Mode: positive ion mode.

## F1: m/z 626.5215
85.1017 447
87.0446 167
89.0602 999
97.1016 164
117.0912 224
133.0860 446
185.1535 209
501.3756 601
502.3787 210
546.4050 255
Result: C33H72NO9+; most likely C33H68O9 as [M+NH4]+. No structure assigned. A better scan would help confirm this. Retention 365 s.
Assigned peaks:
  185.1535: C11H21O2+
  117.0912: C6H13O2+
  97.1016: C7H13+
  87.0446: C4H7O2+
  85.1017: C6H13+

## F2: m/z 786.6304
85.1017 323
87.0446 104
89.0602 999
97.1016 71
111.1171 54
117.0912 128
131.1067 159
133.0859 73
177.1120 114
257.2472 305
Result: Tentatively CCCCCCCCCCCCCCOCC(C)OCC(C)OCC(C)OCC(C)OCC(C)OCCOCCOCCOCCOCCOCCO or a related isomer (C41H84O12, [M+NH4]+). Class: Organooxygen compounds. Retention 366 s.
Candidates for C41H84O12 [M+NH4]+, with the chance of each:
  CCCCCCCCCCCCCCOCC(C)OCC(C)OCC(C)OCC(C)OCC(C)OCCOCCOCCOCCOCCOCCO: 0.12
  something else: 0.88
Assigned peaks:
  257.2472: C16H33O2+
  131.1067: C7H15O2+
  117.0912: C6H13O2+
  111.1171: C8H15+
  97.1016: C7H13+
  87.0446: C4H7O2+
  85.1017: C6H13+

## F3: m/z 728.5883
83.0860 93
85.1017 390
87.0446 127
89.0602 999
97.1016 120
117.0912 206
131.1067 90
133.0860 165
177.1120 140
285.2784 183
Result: Tentatively CCCCCCCCCCCCOCC(C)OCC(C)OCC(C)OCC(C)OCC(C)OCC(C)OCCOCCOCCOCCO or a related isomer (C38H78O11, [M+NH4]+). Class: Organooxygen compounds. Retention 367 s.
Assigned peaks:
  285.2784: C18H37O2+
  131.1067: C7H15O2+
  117.0912: C6H13O2+
  97.1016: C7H13+
  87.0446: C4H7O2+
  85.1017: C6H13+
  83.0860: C6H11+

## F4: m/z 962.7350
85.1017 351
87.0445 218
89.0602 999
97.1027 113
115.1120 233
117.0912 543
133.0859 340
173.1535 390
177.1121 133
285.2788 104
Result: C49H104NO16+; most likely C49H100O16 as [M+NH4]+. No structure assigned. Retention 367 s.
Assigned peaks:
  285.2788: C18H37O2+
  177.1121: C8H17O4+
  173.1535: C10H21O2+
  133.0859: C6H13O3+
  117.0912: C6H13O2+
  115.1120: C7H15O+
  89.0602: C4H9O2+
  87.0445: C4H7O2+
  85.1017: C6H13+

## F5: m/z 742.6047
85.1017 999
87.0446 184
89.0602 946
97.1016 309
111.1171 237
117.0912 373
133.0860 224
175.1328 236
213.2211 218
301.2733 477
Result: C39H84NO11+; most likely C39H80O11 as [M+NH4]+. No structure assigned. Class: Organooxygen compounds. Retention 368 s.
Assigned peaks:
  301.2733: C18H37O3+
  213.2211: C14H29O+
  175.1328: C9H19O3+
  117.0912: C6H13O2+
  111.1171: C8H15+
  97.1016: C7H13+
  87.0446: C4H7O2+
  85.1017: C6H13+

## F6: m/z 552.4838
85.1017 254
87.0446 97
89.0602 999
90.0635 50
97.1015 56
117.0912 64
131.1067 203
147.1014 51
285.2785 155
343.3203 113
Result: C30H66NO7+; most likely C30H62O7 as [M+NH4]+. No structure assigned. Class: Organooxygen compounds. Retention 371 s.
Candidates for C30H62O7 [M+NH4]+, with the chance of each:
  CCCCCCCCCCCCCCOCC(C)OCC(C)OCC(C)OCC(C)OCCOCCO: 0.07
  CCCCCCCCCCCCCCOCCOCCOCC(C)OCC(C)OCC(C)OCC(C)O (in silico): 0.04
  something else: 0.89
Assigned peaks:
  285.2785: C18H37O2+
  147.1014: C7H15O3+
  131.1067: C7H15O2+
  117.0912: C6H13O2+
  97.1015: C7H13+
  87.0446: C4H7O2+
  85.1017: C6H13+

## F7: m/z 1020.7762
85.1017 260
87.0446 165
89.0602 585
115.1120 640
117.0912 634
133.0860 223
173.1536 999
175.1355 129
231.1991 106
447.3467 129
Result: Ion formula probably C52H110NO17+. Retention 372 s.
Candidates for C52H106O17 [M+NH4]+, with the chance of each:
  CCCCOCC(C)OCC(C)OCC(C)OCC(C)OCC(C)OCC(C)OCC(C)OCC(C)OCC(C)OCC(C)OCC(C)OCC(C)OCC(C)OCC(C)OCC(C)OCC(C)O: 0.31
  something else: 0.69
Assigned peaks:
  447.3467: C28H47O4+
  231.1991: C16H25N+•
  175.1355: C12H17N+•
  173.1536: C10H21O2+
  133.0860: C6H13O3+
  117.0912: C6H13O2+
  115.1120: C7H15O+
  89.0602: C4H9O2+
  87.0446: C4H7O2+
  85.1017: C6H13+

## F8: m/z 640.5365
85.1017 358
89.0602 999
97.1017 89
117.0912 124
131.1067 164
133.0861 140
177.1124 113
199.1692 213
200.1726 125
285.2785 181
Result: Tentatively CCCCCCCCCCCCCCCOCC(C)OCC(C)OCC(C)OCCOCCOCCOCCOCCO or a related isomer (C34H70O9, [M+NH4]+). Class: Organooxygen compounds. Retention 372 s.
Assigned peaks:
  285.2785: C18H37O2+
  199.1692: C12H23O2+
  131.1067: C7H15O2+
  117.0912: C6H13O2+
  97.1017: C7H13+
  85.1017: C6H13+

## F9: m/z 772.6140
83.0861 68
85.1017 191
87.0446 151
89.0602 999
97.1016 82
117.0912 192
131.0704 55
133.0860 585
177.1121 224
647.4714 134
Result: Ion formula probably C40H86NO12+. Retention 377 s.
Candidates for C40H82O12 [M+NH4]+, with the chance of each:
  CCCCCCCCCCCCCCCCCCOCCOCCOCCOCCOCCOCCOCCOCCOCCOCCOCCO: 0.35
  something else: 0.65
Assigned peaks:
  177.1121: C8H17O4+
  133.0860: C6H13O3+
  131.0704: C6H11O3+
  117.0912: C6H13O2+
  97.1016: C7H13+
  89.0602: C4H9O2+
  87.0446: C4H7O2+
  85.1017: C6H13+
  83.0861: C6H11+

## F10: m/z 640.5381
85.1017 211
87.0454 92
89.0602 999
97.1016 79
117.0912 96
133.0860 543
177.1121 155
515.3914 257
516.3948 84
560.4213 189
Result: Tentatively CCCCCCCCCCCCCCCCCCOCCOCCOCCOCCOCCOCCOCCOCCO or a related isomer (C34H70O9, [M+NH4]+). Retention 378 s.
Candidates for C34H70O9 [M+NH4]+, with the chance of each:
  CCCCCCCCCCCCCCCCCCOCCOCCOCCOCCOCCOCCOCCOCCO: 0.60
  something else: 0.40
Assigned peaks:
  117.0912: C6H13O2+
  97.1016: C7H13+
  85.1017: C6H13+

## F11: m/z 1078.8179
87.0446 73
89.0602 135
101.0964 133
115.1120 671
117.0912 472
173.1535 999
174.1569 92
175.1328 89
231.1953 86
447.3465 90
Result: Fragments with one fitting formula: 117.0912 C6H13O2+, 115.1120 C7H15O+, 101.0964 C6H13O+, 89.0602 C4H9O2+, 87.0446 C4H7O2+. Formula: undetermined. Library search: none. Retention 379 s.

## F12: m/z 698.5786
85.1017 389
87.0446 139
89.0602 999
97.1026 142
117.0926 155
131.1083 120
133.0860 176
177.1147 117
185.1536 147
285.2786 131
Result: C37H80NO10+; most likely C37H76O10 as [M+NH4]+. No structure assigned. Class: Organooxygen compounds. Retention 379 s.
Candidates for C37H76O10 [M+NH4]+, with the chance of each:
  CCCCCCCCCCCCCCOCC(C)OCC(C)OCC(C)OCC(C)OCC(C)OCCOCCOCCOCCO: 0.10
  something else: 0.90
Assigned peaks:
  285.2786: C18H37O2+
  185.1536: C11H21O2+
  87.0446: C4H7O2+
  85.1017: C6H13+

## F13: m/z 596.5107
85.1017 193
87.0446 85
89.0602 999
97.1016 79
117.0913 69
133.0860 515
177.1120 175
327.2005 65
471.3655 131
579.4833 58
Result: Tentatively CCCCCCCCCCCCCCCCCCOCCOCCOCCOCCOCCOCCOCCO or a related isomer (C32H66O8, [M+NH4]+). Class: Organooxygen compounds. Retention 380 s.
Candidates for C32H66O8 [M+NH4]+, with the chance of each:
  CCCCCCCCCCCCCCCCCCOCCOCCOCCOCCOCCOCCOCCO: 0.66
  something else: 0.34
Assigned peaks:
  579.4833: C32H67O8+
  327.2005: C14H31O8+
  117.0913: C6H13O2+
  97.1016: C7H13+
  87.0446: C4H7O2+
  85.1017: C6H13+

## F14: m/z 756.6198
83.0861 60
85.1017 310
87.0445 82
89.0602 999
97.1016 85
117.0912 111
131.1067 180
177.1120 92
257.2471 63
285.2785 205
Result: C40H86NO11+; most likely C40H82O11 as [M+NH4]+. No structure assigned. Retention 380 s.
Candidates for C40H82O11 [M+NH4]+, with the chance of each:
  CCCCCCCCCCCCCCOCCOCCOCCOCCOCCOCCOCCOCCOCCOCCOCCCCCC (in silico): 0.05
  CCCCCCCCCCCCCCOCC(C)OCC(C)OCC(C)OCC(C)OCC(C)OCC(C)OCCOCCOCCOCCO: 0.05
  something else: 0.90
Assigned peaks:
  285.2785: C18H37O2+
  257.2471: C16H33O2+
  131.1067: C7H15O2+
  117.0912: C6H13O2+
  97.1016: C7H13+
  87.0445: C4H7O2+
  85.1017: C6H13+
  83.0861: C6H11+

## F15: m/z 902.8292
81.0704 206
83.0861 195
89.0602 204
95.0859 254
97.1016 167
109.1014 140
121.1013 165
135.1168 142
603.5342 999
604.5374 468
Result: Fragments with one fitting formula: 135.1168 C10H15+, 121.1013 C9H13+, 109.1014 C8H13+, 97.1016 C7H13+, 95.0859 C7H11+, 89.0602 C4H9O2+, 83.0861 C6H11+, 81.0704 C6H9+. Formula: undetermined. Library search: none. Retention 381 s.

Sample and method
Listed for the study as a whole: Homo sapiens, environmental samples
Mass spectrometer: Orbitrap (Q-Exactive)
Preparation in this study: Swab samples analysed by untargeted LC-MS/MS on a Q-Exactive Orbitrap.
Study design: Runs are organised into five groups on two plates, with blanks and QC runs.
Material: swab
